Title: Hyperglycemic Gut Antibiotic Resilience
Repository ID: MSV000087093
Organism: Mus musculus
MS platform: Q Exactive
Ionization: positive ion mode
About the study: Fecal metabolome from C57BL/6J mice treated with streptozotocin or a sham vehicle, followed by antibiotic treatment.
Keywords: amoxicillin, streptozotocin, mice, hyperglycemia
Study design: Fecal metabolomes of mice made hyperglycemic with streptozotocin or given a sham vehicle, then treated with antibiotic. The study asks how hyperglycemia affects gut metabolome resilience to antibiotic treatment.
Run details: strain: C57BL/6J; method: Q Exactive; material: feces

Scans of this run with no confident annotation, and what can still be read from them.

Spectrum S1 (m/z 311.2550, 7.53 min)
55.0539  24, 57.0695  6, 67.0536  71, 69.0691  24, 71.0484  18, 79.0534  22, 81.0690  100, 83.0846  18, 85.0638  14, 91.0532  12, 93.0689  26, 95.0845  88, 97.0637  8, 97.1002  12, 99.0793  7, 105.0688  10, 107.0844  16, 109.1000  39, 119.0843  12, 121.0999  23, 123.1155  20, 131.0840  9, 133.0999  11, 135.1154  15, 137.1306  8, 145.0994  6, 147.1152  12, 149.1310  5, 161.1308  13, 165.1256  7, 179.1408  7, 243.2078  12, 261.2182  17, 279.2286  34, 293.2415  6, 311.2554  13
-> The ion is C19H35O3+. This scan alone may not settle the call. Estimated probability 0.92.

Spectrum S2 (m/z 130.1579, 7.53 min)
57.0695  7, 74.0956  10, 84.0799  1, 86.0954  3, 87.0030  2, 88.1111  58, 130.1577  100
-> Best ion formula, uncertain: C8H20N+. Class: Organonitrogen compounds. This scan alone may not settle the call. Estimated probability 0.90.

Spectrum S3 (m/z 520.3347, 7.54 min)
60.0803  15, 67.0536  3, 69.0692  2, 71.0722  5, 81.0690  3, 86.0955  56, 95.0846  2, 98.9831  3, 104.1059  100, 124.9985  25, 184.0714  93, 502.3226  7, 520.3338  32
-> Best ion formula, uncertain: C26H51NO7P+. This scan alone may not settle the call. Estimated probability 0.73.

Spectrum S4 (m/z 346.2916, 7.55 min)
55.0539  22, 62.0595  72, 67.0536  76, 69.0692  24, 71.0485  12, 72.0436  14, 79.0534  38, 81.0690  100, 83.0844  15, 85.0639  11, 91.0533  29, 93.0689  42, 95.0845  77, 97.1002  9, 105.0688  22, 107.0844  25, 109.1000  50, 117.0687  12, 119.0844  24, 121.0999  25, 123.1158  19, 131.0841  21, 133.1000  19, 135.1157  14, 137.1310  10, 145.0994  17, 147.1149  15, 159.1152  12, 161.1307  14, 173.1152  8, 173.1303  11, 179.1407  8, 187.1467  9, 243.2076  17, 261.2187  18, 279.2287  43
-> The ion is C19H40NO4+. This scan alone may not settle the call. Estimated probability 0.96.

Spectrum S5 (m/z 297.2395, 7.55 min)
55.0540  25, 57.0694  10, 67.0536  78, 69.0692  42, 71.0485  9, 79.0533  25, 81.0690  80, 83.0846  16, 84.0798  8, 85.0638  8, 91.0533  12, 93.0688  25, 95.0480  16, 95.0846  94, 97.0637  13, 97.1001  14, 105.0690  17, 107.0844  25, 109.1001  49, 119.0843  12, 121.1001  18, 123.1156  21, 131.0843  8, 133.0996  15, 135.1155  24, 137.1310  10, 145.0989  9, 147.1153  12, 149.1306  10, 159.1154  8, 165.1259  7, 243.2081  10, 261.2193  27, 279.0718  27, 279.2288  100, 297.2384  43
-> Best ion formula, uncertain: C18H33O3+. This scan alone may not settle the call. Estimated probability 0.78.

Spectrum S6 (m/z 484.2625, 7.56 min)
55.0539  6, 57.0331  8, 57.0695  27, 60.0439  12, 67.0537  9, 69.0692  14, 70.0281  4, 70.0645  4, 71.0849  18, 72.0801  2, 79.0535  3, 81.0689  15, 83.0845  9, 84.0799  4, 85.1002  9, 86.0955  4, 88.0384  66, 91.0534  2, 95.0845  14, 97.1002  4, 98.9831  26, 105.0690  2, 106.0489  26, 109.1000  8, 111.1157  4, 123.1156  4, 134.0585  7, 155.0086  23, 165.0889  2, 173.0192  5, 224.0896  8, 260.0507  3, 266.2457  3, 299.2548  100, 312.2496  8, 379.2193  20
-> Tentatively the lipid LPS 15:0 (C21H42NO9P, [M+H]+). This scan alone may not settle the call. Estimated probability 0.57.

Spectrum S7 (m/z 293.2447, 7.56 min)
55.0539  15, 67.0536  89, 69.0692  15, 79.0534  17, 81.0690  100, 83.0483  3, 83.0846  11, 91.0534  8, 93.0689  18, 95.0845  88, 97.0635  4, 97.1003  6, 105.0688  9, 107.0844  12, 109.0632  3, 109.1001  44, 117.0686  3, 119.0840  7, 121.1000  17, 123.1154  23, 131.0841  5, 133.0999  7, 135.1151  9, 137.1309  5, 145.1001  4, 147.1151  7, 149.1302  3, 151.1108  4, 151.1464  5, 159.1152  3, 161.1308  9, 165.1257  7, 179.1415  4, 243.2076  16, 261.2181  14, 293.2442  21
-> Tentatively the lipid FA 18:3 methyl ester (C19H32O2, [M+H]+). This scan alone may not settle the call. Estimated probability 0.62.

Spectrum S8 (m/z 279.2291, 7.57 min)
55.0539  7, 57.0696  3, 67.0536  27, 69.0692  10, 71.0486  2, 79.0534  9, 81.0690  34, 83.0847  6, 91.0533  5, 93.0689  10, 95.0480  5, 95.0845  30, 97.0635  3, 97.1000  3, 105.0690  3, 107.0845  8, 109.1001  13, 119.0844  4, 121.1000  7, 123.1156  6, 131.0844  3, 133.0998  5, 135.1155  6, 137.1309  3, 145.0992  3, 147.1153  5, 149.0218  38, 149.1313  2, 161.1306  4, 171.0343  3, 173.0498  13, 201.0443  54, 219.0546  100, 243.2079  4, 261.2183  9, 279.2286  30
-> Main product ions: 109.1001 C8H13+, 95.0845 C7H11+, 93.0689 C7H9+, 81.0690 C6H9+, 69.0692 C5H9+, 67.0536 C5H7+. The ion is C18H31O2+.

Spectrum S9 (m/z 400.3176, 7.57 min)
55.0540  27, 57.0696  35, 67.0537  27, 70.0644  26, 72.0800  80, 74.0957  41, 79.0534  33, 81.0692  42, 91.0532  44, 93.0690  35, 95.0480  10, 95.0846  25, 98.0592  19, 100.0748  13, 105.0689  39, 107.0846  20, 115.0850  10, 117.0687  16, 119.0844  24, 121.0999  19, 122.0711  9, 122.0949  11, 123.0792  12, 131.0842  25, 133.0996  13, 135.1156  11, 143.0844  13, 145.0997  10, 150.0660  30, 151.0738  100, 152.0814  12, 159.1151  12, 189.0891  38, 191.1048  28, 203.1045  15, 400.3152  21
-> Best ion formula, uncertain: C26H42NO2+. This scan alone may not settle the call. Estimated probability 0.70.

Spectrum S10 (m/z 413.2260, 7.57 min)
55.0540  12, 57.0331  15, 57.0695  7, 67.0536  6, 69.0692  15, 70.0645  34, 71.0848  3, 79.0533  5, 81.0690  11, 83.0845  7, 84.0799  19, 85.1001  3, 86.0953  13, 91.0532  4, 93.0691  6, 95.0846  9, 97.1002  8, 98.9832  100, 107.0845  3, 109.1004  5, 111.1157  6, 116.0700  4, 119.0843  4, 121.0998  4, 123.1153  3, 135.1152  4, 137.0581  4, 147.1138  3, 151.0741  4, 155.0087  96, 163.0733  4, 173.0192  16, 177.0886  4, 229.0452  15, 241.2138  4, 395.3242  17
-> Fragments with one fitting formula: 97.1002 C7H13+, 86.0953 C5H12N+, 84.0799 C5H10N+, 70.0645 C4H8N+, 69.0692 C5H9+, 57.0695 C4H9+, 57.0331 C3H5O+, 55.0540 C4H7+. Often a marker: 84.0799 (lysine or pipecolate immonium), 70.0645 (proline immonium); isomers are possible.

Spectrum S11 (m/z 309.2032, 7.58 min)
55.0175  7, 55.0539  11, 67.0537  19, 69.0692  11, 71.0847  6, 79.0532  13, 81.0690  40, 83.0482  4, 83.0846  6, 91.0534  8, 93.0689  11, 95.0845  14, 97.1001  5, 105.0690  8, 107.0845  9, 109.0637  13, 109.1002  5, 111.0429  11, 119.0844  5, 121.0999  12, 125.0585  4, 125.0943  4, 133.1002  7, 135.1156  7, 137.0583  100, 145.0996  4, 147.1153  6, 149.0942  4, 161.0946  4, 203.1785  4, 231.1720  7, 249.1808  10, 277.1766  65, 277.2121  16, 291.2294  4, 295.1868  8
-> Best ion formula, uncertain: C18H29O4+. This scan alone may not settle the call. Estimated probability 0.83.

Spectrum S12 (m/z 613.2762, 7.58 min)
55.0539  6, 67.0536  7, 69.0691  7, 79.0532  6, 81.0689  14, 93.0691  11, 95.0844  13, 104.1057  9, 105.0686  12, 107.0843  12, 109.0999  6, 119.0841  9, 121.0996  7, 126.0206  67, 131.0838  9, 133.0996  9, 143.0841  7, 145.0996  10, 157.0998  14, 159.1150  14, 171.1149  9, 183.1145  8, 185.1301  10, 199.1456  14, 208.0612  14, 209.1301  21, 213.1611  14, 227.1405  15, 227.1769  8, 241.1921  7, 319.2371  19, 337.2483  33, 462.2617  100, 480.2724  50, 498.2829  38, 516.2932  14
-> Peaks explained: 319.2371 C19H31N2O2+, 208.0612 C10H10NO4+, 199.1456 C10H19N2O2+, 157.0998 C12H13+, 126.0206 C2H8NO3S+, 81.0689 C6H9+. [M+NH4]+ of C26H45NO10S2; a weak lead is 3-Sulfocholyltaurine, CC(CCC(=O)NCCS(=O)(=O)O)C1CCC2C3C(O)CC4CC(OS(=O)(=O)O)CCC4(C)C3CC(O)C12C or something close to it. Class: Steroids and steroid derivatives. Estimated probability 0.52.
Ranked candidates for C26H45NO10S2 [M+NH4]+: 0.26 3-Sulfocholyltaurine, CC(CCC(=O)NCCS(=O)(=O)O)C1CCC2C3C(O)CC4CC(OS(=O)(=O)O)CCC4(C)C3CC(O)C12C; 0.16 CC(CCC(=O)NCCS(=O)(=O)O)C1CCC2C3C(OS(=O)(=O)O)CC4CC(O)CCC4(C)C3CC(O)C12C; 0.58 something else

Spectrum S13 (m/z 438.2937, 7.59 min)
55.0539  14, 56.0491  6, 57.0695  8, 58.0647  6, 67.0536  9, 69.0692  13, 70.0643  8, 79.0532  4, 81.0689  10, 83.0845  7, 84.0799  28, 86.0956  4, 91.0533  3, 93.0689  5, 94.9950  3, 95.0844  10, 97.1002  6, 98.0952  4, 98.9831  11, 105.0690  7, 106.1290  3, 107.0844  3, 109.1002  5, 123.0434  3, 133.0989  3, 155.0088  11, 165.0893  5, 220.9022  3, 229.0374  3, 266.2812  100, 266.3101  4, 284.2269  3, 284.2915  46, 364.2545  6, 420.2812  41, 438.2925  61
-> Ion C21H45NO6P+, likely [M+H]+ of C21H44NO6P; structure open. Class: Glycerophospholipids. This scan alone may not settle the call. Estimated probability 0.89.
Ranked candidates for C21H44NO6P [M+H]+: 0.06 CCCCCCCCCCCCCCC=CNCCOP(=O)(O)OCC(O)CO (in silico); 0.05 CCCCCCCCCCCCCCC=COCC(CO)OP(=O)(O)OCCN; 0.89 something else

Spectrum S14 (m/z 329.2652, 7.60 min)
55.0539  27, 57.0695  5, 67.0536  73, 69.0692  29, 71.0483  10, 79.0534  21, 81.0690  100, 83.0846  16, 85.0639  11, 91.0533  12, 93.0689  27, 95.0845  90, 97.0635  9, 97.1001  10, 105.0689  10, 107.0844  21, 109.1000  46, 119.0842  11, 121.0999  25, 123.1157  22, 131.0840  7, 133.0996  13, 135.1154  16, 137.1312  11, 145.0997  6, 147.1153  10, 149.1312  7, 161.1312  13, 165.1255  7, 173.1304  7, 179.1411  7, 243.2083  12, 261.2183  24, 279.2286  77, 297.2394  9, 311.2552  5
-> Best ion formula, uncertain: C19H37O4+. This ion alone may not settle the call. Estimated probability 0.79.

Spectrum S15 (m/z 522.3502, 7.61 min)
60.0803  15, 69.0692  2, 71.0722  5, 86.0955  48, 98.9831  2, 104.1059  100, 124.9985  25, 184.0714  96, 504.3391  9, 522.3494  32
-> Best ion formula, uncertain: C26H53NO7P+. Class: Glycerophospholipids. This scan alone may not settle the call. Estimated probability 0.87.

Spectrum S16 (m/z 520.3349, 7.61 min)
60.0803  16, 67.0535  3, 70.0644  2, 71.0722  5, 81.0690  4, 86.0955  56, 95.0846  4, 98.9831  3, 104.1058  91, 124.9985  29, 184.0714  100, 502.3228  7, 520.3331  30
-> Best ion formula, uncertain: C26H51NO7P+. This scan alone may not settle the call. Estimated probability 0.69.
